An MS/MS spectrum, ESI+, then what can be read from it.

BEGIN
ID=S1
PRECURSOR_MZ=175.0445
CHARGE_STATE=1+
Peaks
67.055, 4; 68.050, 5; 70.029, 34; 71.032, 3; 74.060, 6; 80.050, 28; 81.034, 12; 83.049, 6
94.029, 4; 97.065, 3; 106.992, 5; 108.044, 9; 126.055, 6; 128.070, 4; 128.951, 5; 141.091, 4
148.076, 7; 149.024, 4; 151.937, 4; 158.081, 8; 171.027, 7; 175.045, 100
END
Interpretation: Low-mass fragments fit 97.065 C6H9O+, 83.049 C5H7O+, 81.034 C5H5O+, 67.055 C5H7+. No confident formula. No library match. RT 0.4 min.

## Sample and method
Instrument: Q Exactive
Sample: run type: pooled QC; method: pooled QC mix
MassIVE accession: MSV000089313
